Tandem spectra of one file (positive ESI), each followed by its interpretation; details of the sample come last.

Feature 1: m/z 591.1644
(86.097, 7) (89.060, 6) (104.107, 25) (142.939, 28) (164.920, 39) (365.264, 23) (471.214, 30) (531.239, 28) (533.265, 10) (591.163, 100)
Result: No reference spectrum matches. Formula: undetermined. Fragments with one fitting formula: 104.107 C5H14NO+, 89.060 C4H9O2+, 86.097 C5H12N+. Often a marker: 104.107 (choline), 89.060 (polyethylene glycol unit), 86.097 (leucine or isoleucine immonium); isomers are possible. It comes off at 1403 s.

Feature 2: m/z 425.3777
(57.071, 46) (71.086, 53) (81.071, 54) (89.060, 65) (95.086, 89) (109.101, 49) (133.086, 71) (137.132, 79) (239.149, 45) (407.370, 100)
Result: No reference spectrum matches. Formula: undetermined. Fragments with one fitting formula: 137.132 C10H17+, 133.086 C6H13O3+, 109.101 C8H13+, 95.086 C7H11+, 89.060 C4H9O2+, 81.071 C6H9+, 71.086 C5H11+. Often a marker: 133.086 (polyethylene glycol unit), 89.060 (polyethylene glycol unit); isomers are possible. It comes off at 1384 s.

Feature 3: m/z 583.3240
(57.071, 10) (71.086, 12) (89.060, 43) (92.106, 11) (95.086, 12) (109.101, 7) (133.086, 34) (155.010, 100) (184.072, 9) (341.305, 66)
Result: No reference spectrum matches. Formula: undetermined. Fragments with one fitting formula: 109.101 C8H13+, 95.086 C7H11+, 89.060 C4H9O2+, 71.086 C5H11+. Often a marker: 89.060 (polyethylene glycol unit); isomers are possible. It comes off at 1406 s.

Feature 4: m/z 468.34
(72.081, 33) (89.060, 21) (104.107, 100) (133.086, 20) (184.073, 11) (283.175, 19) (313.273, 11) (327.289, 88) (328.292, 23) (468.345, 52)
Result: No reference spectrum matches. Formula: undetermined. Fragments with one fitting formula: 104.107 C5H14NO+, 89.060 C4H9O2+, 72.081 C4H10N+. Often a marker: 104.107 (choline), 89.060 (polyethylene glycol unit); isomers are possible. It comes off at 1403 s.

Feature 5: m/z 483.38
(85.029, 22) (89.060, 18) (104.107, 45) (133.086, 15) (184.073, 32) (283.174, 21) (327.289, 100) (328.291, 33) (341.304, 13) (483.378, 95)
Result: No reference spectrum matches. Formula: undetermined. Fragments with one fitting formula: 104.107 C5H14NO+, 89.060 C4H9O2+, 85.029 C4H5O2+. Often a marker: 104.107 (choline), 89.060 (polyethylene glycol unit); isomers are possible. It comes off at 1401 s.

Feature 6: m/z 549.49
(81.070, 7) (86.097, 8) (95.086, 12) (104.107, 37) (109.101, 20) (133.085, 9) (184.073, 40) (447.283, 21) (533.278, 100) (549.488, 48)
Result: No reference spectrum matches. Formula: undetermined. Fragments with one fitting formula: 109.101 C8H13+, 104.107 C5H14NO+, 95.086 C7H11+, 86.097 C5H12N+, 81.070 C6H9+. Often a marker: 104.107 (choline); isomers are possible. It comes off at 1410 s.

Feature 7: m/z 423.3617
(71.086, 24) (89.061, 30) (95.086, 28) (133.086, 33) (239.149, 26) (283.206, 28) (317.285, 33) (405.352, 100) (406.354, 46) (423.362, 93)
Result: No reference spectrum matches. Formula: undetermined. Fragments with one fitting formula: 133.086 C6H13O3+, 95.086 C7H11+, 89.061 C4H9O2+. Often a marker: 133.086 (polyethylene glycol unit), 89.061 (polyethylene glycol unit); isomers are possible. It comes off at 1408 s.

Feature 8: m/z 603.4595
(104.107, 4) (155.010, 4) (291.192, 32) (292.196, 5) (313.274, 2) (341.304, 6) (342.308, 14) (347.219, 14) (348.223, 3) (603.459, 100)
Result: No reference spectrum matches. Formula: undetermined. Fragments with one fitting formula: 104.107 C5H14NO+. It comes off at 1419 s.

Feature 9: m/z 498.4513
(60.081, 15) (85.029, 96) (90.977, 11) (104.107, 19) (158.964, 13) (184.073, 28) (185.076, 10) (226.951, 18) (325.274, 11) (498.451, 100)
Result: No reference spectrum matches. Formula: undetermined. Fragments with one fitting formula: 104.107 C5H14NO+, 85.029 C4H5O2+, 60.081 C3H10N+. Often a marker: 104.107 (choline), 85.029 (the acylcarnitine marker); isomers are possible. It comes off at 1392 s.

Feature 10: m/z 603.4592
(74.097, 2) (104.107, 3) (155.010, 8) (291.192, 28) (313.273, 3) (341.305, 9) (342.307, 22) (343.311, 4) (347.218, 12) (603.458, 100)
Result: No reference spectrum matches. Formula: undetermined. Fragments with one fitting formula: 104.107 C5H14NO+, 74.097 C4H12N+. It comes off at 1407 s.

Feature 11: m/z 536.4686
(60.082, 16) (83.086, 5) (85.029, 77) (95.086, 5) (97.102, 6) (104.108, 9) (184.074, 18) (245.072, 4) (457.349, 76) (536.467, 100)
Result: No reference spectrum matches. Formula: undetermined. Fragments with one fitting formula: 104.108 C5H14NO+, 97.102 C7H13+, 95.086 C7H11+, 85.029 C4H5O2+, 83.086 C6H11+. Often a marker: 85.029 (the acylcarnitine marker); isomers are possible. It comes off at 1399 s.

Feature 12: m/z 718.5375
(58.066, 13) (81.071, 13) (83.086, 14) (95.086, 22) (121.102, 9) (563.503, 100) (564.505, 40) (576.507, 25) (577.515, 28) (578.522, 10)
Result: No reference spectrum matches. Formula: undetermined. Fragments with one fitting formula: 121.102 C9H13+, 95.086 C7H11+, 83.086 C6H11+, 81.071 C6H9+. It comes off at 1405 s.

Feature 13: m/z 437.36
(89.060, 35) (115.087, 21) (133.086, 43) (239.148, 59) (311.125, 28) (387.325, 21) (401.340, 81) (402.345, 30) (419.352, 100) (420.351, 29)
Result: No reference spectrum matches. Formula: undetermined. Fragments with one fitting formula: 133.086 C6H13O3+, 115.087 C5H11N2O+, 89.060 C4H9O2+. Often a marker: 133.086 (polyethylene glycol unit), 89.060 (polyethylene glycol unit); isomers are possible. It comes off at 1402 s.

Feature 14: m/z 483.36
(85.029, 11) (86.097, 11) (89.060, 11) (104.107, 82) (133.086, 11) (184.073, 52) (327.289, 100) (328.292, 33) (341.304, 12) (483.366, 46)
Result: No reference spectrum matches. Formula: undetermined. Fragments with one fitting formula: 104.107 C5H14NO+, 89.060 C4H9O2+, 86.097 C5H12N+, 85.029 C4H5O2+. Often a marker: 104.107 (choline); isomers are possible. It comes off at 1412 s.

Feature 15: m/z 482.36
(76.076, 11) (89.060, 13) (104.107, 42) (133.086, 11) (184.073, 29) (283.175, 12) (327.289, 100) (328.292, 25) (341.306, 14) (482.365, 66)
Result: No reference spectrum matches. Formula: undetermined. Fragments with one fitting formula: 133.086 C6H13O3+, 104.107 C5H14NO+, 89.060 C4H9O2+, 76.076 C3H10NO+. Often a marker: 104.107 (choline); isomers are possible. It comes off at 1403 s.

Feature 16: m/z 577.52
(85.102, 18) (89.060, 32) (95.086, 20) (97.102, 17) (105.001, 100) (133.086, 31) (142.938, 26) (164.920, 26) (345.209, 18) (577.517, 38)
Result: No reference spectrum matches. Formula: undetermined. Fragments with one fitting formula: 97.102 C7H13+, 95.086 C7H11+, 89.060 C4H9O2+, 85.102 C6H13+. Often a marker: 89.060 (polyethylene glycol unit); isomers are possible. It comes off at 1394 s.

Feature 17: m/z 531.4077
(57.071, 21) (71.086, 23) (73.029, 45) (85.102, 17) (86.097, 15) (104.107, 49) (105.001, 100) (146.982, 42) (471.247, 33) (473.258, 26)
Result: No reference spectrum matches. Formula: undetermined. Fragments with one fitting formula: 104.107 C5H14NO+, 86.097 C5H12N+, 85.102 C6H13+, 73.029 C3H5O2+, 71.086 C5H11+, 57.071 C4H9+. Often a marker: 104.107 (choline), 86.097 (leucine or isoleucine immonium); isomers are possible. It comes off at 1415 s.

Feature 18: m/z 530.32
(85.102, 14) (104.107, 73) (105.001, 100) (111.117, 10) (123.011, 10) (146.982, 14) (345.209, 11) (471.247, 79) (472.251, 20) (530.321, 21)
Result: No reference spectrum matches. Formula: undetermined. Fragments with one fitting formula: 111.117 C8H15+, 104.107 C5H14NO+, 85.102 C6H13+. Often a marker: 104.107 (choline); isomers are possible. It comes off at 1407 s.

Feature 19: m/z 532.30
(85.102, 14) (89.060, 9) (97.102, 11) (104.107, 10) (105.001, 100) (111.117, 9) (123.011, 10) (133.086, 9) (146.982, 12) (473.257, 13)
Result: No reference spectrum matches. Formula: undetermined. Fragments with one fitting formula: 111.117 C8H15+, 104.107 C5H14NO+, 97.102 C7H13+, 89.060 C4H9O2+, 85.102 C6H13+. It comes off at 1402 s.

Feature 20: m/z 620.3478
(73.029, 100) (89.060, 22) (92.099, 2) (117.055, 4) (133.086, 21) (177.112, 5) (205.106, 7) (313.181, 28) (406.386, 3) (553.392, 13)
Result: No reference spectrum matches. Formula: undetermined. Fragments with one fitting formula: 89.060 C4H9O2+, 73.029 C3H5O2+. Often a marker: 89.060 (polyethylene glycol unit); isomers are possible. It comes off at 1395 s.

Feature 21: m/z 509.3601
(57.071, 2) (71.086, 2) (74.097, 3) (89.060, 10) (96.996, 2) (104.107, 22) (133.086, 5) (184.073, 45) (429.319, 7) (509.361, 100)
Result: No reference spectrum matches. Formula: undetermined. Fragments with one fitting formula: 133.086 C6H13O3+, 104.107 C5H14NO+, 89.060 C4H9O2+, 74.097 C4H12N+. Often a marker: 104.107 (choline), 89.060 (polyethylene glycol unit); isomers are possible. It comes off at 1386 s.

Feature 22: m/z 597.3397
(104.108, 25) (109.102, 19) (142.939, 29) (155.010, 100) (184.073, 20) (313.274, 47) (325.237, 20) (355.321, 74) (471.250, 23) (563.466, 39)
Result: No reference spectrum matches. Formula: undetermined. Fragments with one fitting formula: 109.102 C8H13+, 104.108 C5H14NO+. Often a marker: 104.108 (choline); isomers are possible. It comes off at 1403 s.

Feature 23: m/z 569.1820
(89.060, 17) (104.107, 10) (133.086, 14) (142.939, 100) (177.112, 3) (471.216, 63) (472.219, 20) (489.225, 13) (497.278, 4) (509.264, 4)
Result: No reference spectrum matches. Formula: undetermined. Fragments with one fitting formula: 104.107 C5H14NO+, 89.060 C4H9O2+. Often a marker: 89.060 (polyethylene glycol unit); isomers are possible. It comes off at 1389 s.

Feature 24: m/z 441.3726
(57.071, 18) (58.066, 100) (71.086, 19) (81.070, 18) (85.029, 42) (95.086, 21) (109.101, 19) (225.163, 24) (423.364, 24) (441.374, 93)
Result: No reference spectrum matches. Formula: undetermined. Fragments with one fitting formula: 109.101 C8H13+, 95.086 C7H11+, 85.029 C4H5O2+, 81.070 C6H9+, 71.086 C5H11+, 58.066 C3H8N+, 57.071 C4H9+. It comes off at 1417 s.

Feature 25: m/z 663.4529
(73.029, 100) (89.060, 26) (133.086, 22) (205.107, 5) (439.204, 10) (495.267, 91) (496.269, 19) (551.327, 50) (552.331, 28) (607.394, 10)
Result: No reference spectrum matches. Formula: undetermined. Fragments with one fitting formula: 133.086 C6H13O3+, 89.060 C4H9O2+, 73.029 C3H5O2+. Often a marker: 133.086 (polyethylene glycol unit), 89.060 (polyethylene glycol unit); isomers are possible. It comes off at 1390 s.

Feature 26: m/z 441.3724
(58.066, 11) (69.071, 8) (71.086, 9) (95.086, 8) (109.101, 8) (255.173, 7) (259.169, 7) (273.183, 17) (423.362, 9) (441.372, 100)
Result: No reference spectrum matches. Formula: undetermined. Fragments with one fitting formula: 109.101 C8H13+, 95.086 C7H11+, 71.086 C5H11+, 69.071 C5H9+, 58.066 C3H8N+. It comes off at 1405 s.

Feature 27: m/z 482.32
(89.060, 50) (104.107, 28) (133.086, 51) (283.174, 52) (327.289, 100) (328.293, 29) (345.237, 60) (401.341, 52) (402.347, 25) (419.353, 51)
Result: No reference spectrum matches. Formula: undetermined. Fragments with one fitting formula: 104.107 C5H14NO+, 89.060 C4H9O2+. Often a marker: 104.107 (choline), 89.060 (polyethylene glycol unit); isomers are possible. It comes off at 1389 s.

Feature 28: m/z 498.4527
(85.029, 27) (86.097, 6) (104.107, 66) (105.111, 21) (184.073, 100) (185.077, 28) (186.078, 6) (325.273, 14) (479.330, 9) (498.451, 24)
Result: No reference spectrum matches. Formula: undetermined. Fragments with one fitting formula: 104.107 C5H14NO+, 86.097 C5H12N+, 85.029 C4H5O2+. Often a marker: 104.107 (choline); isomers are possible. It comes off at 1418 s.

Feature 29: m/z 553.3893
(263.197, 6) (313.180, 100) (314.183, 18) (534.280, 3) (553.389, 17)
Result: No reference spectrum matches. Formula: undetermined. It comes off at 1389 s.

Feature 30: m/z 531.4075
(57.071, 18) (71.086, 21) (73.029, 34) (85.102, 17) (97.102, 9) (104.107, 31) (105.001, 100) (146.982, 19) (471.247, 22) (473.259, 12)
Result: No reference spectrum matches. Formula: undetermined. Fragments with one fitting formula: 104.107 C5H14NO+, 97.102 C7H13+, 85.102 C6H13+, 73.029 C3H5O2+, 71.086 C5H11+, 57.071 C4H9+. Often a marker: 104.107 (choline); isomers are possible. It comes off at 1404 s.

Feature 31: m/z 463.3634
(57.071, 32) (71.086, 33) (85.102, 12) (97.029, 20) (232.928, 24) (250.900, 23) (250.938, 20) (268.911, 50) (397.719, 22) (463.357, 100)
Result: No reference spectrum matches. Formula: undetermined. Fragments with one fitting formula: 97.029 C5H5O2+, 85.102 C6H13+, 71.086 C5H11+, 57.071 C4H9+. It comes off at 1418 s.

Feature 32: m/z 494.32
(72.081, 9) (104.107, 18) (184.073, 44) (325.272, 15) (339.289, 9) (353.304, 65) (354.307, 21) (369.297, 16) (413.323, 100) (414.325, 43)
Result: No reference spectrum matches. Formula: undetermined. Fragments with one fitting formula: 104.107 C5H14NO+, 72.081 C4H10N+. Often a marker: 104.107 (choline); isomers are possible. It comes off at 1402 s.

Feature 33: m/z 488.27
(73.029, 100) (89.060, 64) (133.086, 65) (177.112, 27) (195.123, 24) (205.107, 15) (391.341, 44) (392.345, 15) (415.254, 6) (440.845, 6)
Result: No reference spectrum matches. Formula: undetermined. Fragments with one fitting formula: 89.060 C4H9O2+, 73.029 C3H5O2+. Often a marker: 89.060 (polyethylene glycol unit); isomers are possible. It comes off at 1410 s.

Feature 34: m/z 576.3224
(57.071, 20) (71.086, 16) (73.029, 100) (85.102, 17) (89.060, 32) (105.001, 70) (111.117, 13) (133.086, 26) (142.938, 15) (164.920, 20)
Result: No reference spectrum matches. Formula: undetermined. Fragments with one fitting formula: 111.117 C8H15+, 89.060 C4H9O2+, 85.102 C6H13+, 73.029 C3H5O2+, 71.086 C5H11+, 57.071 C4H9+. Often a marker: 89.060 (polyethylene glycol unit); isomers are possible. It comes off at 1392 s.

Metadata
Sample origin: Theonella swinhoei
MS platform: Q Exactive
Preparation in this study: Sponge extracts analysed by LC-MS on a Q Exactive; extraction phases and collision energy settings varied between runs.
Study: Theonella swinhoei (white chemotype)
MassIVE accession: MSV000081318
